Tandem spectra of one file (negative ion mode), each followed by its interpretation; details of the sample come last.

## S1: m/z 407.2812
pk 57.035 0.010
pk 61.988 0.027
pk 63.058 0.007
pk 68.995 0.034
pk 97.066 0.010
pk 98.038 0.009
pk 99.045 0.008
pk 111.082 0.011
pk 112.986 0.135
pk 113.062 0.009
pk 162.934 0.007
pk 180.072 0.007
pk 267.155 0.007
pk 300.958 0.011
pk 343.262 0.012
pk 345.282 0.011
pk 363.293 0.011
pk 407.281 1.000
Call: Ion formula probably C24H39O5-. The spectrum may be mixed. Retention 2.1 min. CE 28.

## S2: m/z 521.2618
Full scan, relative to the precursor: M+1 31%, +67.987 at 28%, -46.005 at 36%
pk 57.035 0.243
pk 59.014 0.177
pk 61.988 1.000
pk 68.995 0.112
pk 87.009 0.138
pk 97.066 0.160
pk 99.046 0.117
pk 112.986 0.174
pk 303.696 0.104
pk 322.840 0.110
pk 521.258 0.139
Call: Fragments with one fitting formula: 97.066 C6H9O-, 87.009 C3H3O3-, 59.014 C2H3O2-, 57.035 C3H5O-. Retention 2.1 min. CE 28.

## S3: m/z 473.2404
pk 51.062 0.116
pk 57.035 0.326 "C3H5O-"
pk 59.014 1.000 "C2H3O2-"
pk 61.988 0.703
pk 68.995 0.199
pk 73.029 0.134 "C3H5O2-"
pk 79.993 0.107
pk 83.015 0.103 "C4H3O2-"
pk 83.954 0.116
pk 85.029 0.116 "C4H5O2-"
pk 87.009 0.182 "C3H3O3-"
pk 97.066 0.242 "C6H9O-"
pk 99.045 0.211 "C5H7O2-"
pk 112.986 0.477
pk 113.061 0.207 "C6H9O2-"
pk 127.078 0.122
pk 171.104 0.146
pk 356.120 0.113
pk 426.924 0.142
Call: Ion formula probably C23H37O10-. A better scan would help confirm this. (p = 0.79) The spectrum may be mixed. Retention 2.1 min. CE 28.

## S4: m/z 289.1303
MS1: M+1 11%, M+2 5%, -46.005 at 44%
pk 57.035 0.260 "C3H5O-"
pk 58.007 0.105
pk 59.014 0.198 "C2H3O2-"
pk 61.988 0.454
pk 73.029 0.146 "C3H5O2-"
pk 87.009 0.451 "C3H3O3-"
pk 97.066 0.279 "C6H9O-"
pk 99.045 0.123 "C5H7O2-"
pk 112.986 0.219
pk 113.061 0.164 "C6H9O2-"
pk 139.077 0.136 "C8H11O2-"
pk 147.975 0.161
pk 175.969 1.000
pk 184.857 0.094
pk 185.082 0.218 "C9H13O4-"
pk 215.051 0.106
pk 235.136 0.099
pk 289.131 0.331 "precursor"
Call: Ion formula probably C13H21O7-. A better scan would help confirm this. (p = 0.71). Retention 2.1 min. CE 28.

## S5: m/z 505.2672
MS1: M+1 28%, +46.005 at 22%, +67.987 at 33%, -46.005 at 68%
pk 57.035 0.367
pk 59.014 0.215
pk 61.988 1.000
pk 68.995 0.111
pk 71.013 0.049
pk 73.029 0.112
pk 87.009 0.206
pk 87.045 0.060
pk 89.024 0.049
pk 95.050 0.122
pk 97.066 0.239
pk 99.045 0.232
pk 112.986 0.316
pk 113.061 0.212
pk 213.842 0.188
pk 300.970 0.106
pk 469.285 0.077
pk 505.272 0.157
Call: Fragments with one fitting formula: 113.061 C6H9O2-, 99.045 C5H7O2-, 97.066 C6H9O-, 95.050 C6H7O-, 87.045 C4H7O2-, 87.009 C3H3O3-, 59.014 C2H3O2-, 57.035 C3H5O-. Retention 1.9 min. CE 28.

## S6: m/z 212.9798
pk 57.035 0.027
pk 59.014 0.026
pk 87.009 0.020
pk 115.077 0.123
pk 125.097 0.031
pk 139.113 0.058
pk 151.112 0.065
pk 168.990 1.000 "C3F7- (loss of CO2)"
pk 169.087 0.058
pk 169.123 0.073
pk 177.903 0.106
Call: [M-H]- of C4HF7O2; probably PFBA, O=C(O)C(F)(F)C(F)(F)C(F)(F)F or a near isomer. Class: Alkyl halides. (p = 0.83) The spectrum may be mixed. Retention 2.0 min. CE 28.
Chance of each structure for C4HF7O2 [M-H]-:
PFBA, O=C(O)C(F)(F)C(F)(F)C(F)(F)F, p=0.48
other, p=0.52

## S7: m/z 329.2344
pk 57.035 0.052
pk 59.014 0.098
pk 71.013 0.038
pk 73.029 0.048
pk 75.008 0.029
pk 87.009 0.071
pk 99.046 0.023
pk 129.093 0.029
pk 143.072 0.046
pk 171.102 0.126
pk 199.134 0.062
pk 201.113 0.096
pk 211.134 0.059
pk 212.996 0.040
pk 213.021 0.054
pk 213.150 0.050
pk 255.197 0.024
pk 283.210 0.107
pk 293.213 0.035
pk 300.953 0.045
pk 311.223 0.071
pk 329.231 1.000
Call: Fragments with one fitting formula: 143.072 C7H11O3-, 129.093 C7H13O2-, 99.046 C5H7O2-, 87.009 C3H3O3-, 75.008 C2H3O3-, 59.014 C2H3O2-, 57.035 C3H5O-. The spectrum may be mixed. Retention 2.0 min. CE 28.

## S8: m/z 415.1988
pk 57.035 0.760 "C3H5O-"
pk 59.014 1.000 "C2H3O2-"
pk 61.988 0.751
pk 68.995 0.267
pk 73.029 0.333 "C3H5O2-"
pk 85.029 0.191 "C4H5O2-"
pk 87.009 0.866 "C3H3O3-"
pk 87.045 0.235 "C4H7O2-"
pk 89.025 0.176 "C3H5O3-"
pk 95.050 0.261 "C6H7O-"
pk 97.066 0.469 "C6H9O-"
pk 99.046 0.319 "C5H7O2-"
pk 111.045 0.186 "C6H7O2-"
pk 112.986 0.853
pk 113.061 0.299 "C6H9O2-"
pk 129.056 0.283 "C6H9O3-"
pk 143.072 0.226 "C7H11O3-"
pk 213.208 0.355
pk 213.232 0.320
pk 227.109 0.328
pk 300.948 0.177
pk 300.978 0.193
Call: Ion formula probably C20H31O9-. Another ion of the same compound would help confirm this. (p = 0.53) The spectrum may be mixed. Retention 1.9 min. CE 28.

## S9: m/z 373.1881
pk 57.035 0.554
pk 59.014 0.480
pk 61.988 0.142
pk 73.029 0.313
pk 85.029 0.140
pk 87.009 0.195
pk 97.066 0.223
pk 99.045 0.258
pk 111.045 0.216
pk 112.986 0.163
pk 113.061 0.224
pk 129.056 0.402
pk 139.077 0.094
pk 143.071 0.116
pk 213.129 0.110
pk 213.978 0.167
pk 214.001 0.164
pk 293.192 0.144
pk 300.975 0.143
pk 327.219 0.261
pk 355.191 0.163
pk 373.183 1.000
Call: Fragments with one fitting formula: 139.077 C8H11O2-, 129.056 C6H9O3-, 113.061 C6H9O2-, 111.045 C6H7O2-, 99.045 C5H7O2-, 97.066 C6H9O-, 87.009 C3H3O3-, 85.029 C4H5O2-, 59.014 C2H3O2-, 57.035 C3H5O-. Tentative formulas, best first: C18H29O8- (55% of fragment height); C19H25N4O4- (65% of fragment height). The spectrum may be mixed. Retention 1.9 min. CE 28.

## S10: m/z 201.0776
pk 57.035 0.183 "C3H5O-"
pk 59.014 0.449 "C2H3O2-"
pk 70.000 0.077
pk 73.029 0.074
pk 87.009 1.000 "C3H3O3-"
pk 97.066 0.079 "C6H9O-"
pk 99.046 0.120 "C5H7O2-"
pk 99.926 0.244
pk 103.004 0.072 "C3H3O4- (loss of C6H10O)"
pk 113.061 0.305 "C6H9O2- (loss of C3H4O3)"
pk 116.929 0.299
pk 139.077 0.098 "C8H11O2- (loss of CH2O3)"
pk 139.113 0.565
pk 157.087 0.149 "C8H13O3- (loss of CO2)"
pk 164.837 0.496
pk 166.833 0.091
pk 183.103 0.180
pk 201.078 0.563 "precursor"
Call: Ion formula probably C9H13O5-. This spectrum alone may not be enough to confirm it. (p = 0.61) The spectrum may be mixed. Retention 2.1 min. CE 28.

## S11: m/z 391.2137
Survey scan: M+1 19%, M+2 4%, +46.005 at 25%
pk 57.035 0.471 "C3H5O-"
pk 59.014 0.443 "C2H3O2-"
pk 61.988 0.776
pk 69.034 0.173 "C4H5O-"
pk 71.050 0.275 "C4H7O-"
pk 73.029 0.137 "C3H5O2-"
pk 83.050 0.289 "C5H7O-"
pk 84.022 0.309
pk 85.029 0.134 "C4H5O2-"
pk 87.009 0.149 "C3H3O3-"
pk 95.051 0.666 "C6H7O-"
pk 97.066 0.276 "C6H9O-"
pk 99.046 0.163 "C5H7O2-"
pk 109.067 0.167 "C7H9O-"
pk 113.062 0.376 "C6H9O2-"
pk 115.041 0.133 "C5H7O3-"
pk 121.067 0.170 "C8H9O-"
pk 125.061 0.153 "C7H9O2-"
pk 214.849 0.271
pk 269.191 0.153 "C19H25O-"
pk 300.953 0.191
pk 391.215 1.000 "precursor"
Call: Ion formula probably C22H31O6-. (p = 0.76). Retention 2.0 min. CE 28.

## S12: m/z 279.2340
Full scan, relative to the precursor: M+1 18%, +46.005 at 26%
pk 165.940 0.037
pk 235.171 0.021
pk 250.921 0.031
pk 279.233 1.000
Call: Ion formula probably C18H31O2-. A better scan would help confirm this. Retention 2.1 min. CE 28.

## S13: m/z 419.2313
pk 57.035 1.000 "C3H5O-"
pk 59.014 0.361 "C2H3O2-"
pk 61.988 0.624
pk 71.013 0.239 "C3H3O2-"
pk 71.050 0.123 "C4H7O-"
pk 73.029 0.166 "C3H5O2-"
pk 78.992 0.074
pk 95.050 0.166 "C6H7O-"
pk 97.066 0.427 "C6H9O-"
pk 99.045 0.315 "C5H7O2-"
pk 111.045 0.113 "C6H7O2-"
pk 112.986 0.140
pk 113.061 0.645 "C6H9O2-"
pk 129.056 0.105 "C6H9O3-"
pk 137.060 0.108 "C8H9O2-"
pk 137.096 0.087
pk 158.979 0.195 "CH3O9-"
pk 217.276 0.101
pk 239.199 0.075
pk 272.959 0.104
pk 300.967 0.100
pk 355.189 0.107
Call: Ion formula probably C20H35O9-. Another ion of the same compound would help confirm this. (p = 0.79) The spectrum may be mixed. Retention 2.0 min. CE 28.

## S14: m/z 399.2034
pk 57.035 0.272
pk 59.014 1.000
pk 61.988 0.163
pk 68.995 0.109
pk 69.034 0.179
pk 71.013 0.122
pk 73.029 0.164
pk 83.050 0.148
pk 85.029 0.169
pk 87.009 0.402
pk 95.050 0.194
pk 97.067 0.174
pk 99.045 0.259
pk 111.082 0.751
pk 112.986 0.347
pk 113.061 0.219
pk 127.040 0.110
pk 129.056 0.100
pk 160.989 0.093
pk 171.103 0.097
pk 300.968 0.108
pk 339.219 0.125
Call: Fragments with one fitting formula: 171.103 C9H15O3-, 129.056 C6H9O3-, 127.040 C6H7O3-, 113.061 C6H9O2-, 111.082 C7H11O-, 99.045 C5H7O2-, 97.067 C6H9O-, 95.050 C6H7O-, 87.009 C3H3O3-, 85.029 C4H5O2-, 83.050 C5H7O-, 59.014 C2H3O2-, 57.035 C3H5O-. The spectrum may be mixed. Retention 2.0 min. CE 28.

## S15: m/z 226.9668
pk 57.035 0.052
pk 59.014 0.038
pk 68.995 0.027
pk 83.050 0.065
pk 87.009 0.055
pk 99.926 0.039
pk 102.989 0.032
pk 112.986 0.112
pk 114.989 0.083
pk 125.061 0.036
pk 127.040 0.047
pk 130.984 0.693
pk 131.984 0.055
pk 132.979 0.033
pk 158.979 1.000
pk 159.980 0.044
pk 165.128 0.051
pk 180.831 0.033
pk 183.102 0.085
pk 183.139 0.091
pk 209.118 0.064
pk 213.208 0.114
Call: Not annotated. The spectrum may be mixed. Retention 2.1 min. CE 28.

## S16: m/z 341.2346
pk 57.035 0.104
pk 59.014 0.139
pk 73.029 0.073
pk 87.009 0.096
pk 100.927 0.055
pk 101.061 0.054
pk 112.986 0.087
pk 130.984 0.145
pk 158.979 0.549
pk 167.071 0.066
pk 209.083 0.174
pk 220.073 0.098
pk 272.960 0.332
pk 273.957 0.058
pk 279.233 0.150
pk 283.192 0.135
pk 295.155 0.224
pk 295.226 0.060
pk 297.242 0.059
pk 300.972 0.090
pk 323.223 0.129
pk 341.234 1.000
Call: Ion formula probably C19H33O5-. A better scan would help confirm this. The spectrum may be mixed. Retention 2.1 min. CE 28.

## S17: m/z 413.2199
pk 57.035 0.769 "C3H5O-"
pk 59.014 0.789 "C2H3O2-"
pk 61.988 0.576
pk 68.995 0.430
pk 71.013 0.260 "C3H3O2-"
pk 73.029 0.485 "C3H5O2-"
pk 87.009 1.000 "C3H3O3-"
pk 87.046 0.214 "C4H7O2-"
pk 89.025 0.273 "C3H5O3-"
pk 95.050 0.255 "C6H7O-"
pk 97.066 0.400 "C6H9O-"
pk 99.045 0.445 "C5H7O2-"
pk 112.986 0.733
pk 113.061 0.307 "C6H9O2-"
pk 127.040 0.265 "C6H7O3-"
pk 129.056 0.302 "C6H9O3-"
pk 143.072 0.336 "C7H11O3-"
pk 212.846 0.895
pk 243.161 0.261 "C13H23O4-"
pk 269.177 0.183
pk 300.953 0.464
pk 367.226 0.392
Call: Ion formula probably C21H33O8-. Another ion of the same compound would help confirm this. (p = 0.64) The spectrum may be mixed. Retention 2.0 min. CE 28.

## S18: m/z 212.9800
pk 57.035 0.021
pk 118.925 0.066
pk 123.878 0.042
pk 125.097 0.029
pk 139.113 0.044
pk 151.113 0.057
pk 168.990 1.000 "C3F7- (loss of CO2)"
pk 169.087 0.043
pk 169.124 0.061
pk 177.904 0.273
Call: [M-H]- of C4HF7O2; probably PFBA, O=C(O)C(F)(F)C(F)(F)C(F)(F)F or a near isomer. Class: Alkyl halides. (p = 0.83) The spectrum may be mixed. Retention 2.1 min. CE 28.
Chance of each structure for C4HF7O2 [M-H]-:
PFBA, O=C(O)C(F)(F)C(F)(F)C(F)(F)F, p=0.48
other, p=0.52

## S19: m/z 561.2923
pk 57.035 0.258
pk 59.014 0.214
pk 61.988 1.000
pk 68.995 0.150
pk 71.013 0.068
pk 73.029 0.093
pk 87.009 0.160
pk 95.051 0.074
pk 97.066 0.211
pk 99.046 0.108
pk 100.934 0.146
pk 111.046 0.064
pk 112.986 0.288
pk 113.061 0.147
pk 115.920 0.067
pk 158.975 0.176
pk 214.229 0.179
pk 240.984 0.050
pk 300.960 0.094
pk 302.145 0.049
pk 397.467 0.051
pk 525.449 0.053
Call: Fragments with one fitting formula: 113.061 C6H9O2-, 111.046 C6H7O2-, 99.046 C5H7O2-, 97.066 C6H9O-, 95.051 C6H7O-, 87.009 C3H3O3-, 73.029 C3H5O2-, 59.014 C2H3O2-, 57.035 C3H5O-. The spectrum may be mixed. Retention 2.0 min. CE 28.

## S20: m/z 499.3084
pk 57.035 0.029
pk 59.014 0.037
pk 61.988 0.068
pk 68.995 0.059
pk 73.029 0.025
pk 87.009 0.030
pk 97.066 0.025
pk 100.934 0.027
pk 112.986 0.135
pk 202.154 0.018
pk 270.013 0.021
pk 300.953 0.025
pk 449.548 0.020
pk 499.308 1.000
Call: Fragments with one fitting formula: 97.066 C6H9O-, 87.009 C3H3O3-, 59.014 C2H3O2-, 57.035 C3H5O-. The spectrum may be mixed. Retention 2.1 min. CE 28.

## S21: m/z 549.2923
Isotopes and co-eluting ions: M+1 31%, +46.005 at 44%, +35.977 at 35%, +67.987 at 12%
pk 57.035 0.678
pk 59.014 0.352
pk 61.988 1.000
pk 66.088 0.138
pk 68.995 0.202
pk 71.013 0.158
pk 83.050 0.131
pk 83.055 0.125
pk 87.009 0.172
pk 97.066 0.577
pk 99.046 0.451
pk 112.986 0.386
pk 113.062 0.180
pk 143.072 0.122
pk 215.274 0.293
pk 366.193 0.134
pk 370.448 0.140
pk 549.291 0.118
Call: Fragments with one fitting formula: 143.072 C7H11O3-, 99.046 C5H7O2-, 97.066 C6H9O-, 87.009 C3H3O3-, 59.014 C2H3O2-, 57.035 C3H5O-. Retention 2.1 min. CE 28.

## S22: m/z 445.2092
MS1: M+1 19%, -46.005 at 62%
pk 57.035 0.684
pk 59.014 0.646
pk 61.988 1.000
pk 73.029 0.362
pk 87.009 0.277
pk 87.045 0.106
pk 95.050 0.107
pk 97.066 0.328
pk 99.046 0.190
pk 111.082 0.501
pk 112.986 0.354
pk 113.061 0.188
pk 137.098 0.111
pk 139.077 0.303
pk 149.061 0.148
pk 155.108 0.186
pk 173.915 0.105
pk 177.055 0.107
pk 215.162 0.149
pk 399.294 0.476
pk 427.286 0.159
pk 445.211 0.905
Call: Fragments with one fitting formula: 155.108 C9H15O2-, 137.098 C9H13O-, 113.061 C6H9O2-, 111.082 C7H11O-, 99.046 C5H7O2-, 97.066 C6H9O-, 95.050 C6H7O-, 87.045 C4H7O2-, 87.009 C3H3O3-, 59.014 C2H3O2-, 57.035 C3H5O-. Retention 2.0 min. CE 28.

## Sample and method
Organism: Mus musculus
Mass spectrometer: Thermo Q Exactive HF hybrid Orbitrap
Study design: Lipidomics of liver from wild-type and Cyp2c44 knockout mice on standard chow, testing whether loss of the epoxygenase changes hepatic lipid and fatty acid levels. Liver homogenates were analysed in positive and negative ionisation modes.
Sample metadata: material: liver; medium: standard chow diet
Data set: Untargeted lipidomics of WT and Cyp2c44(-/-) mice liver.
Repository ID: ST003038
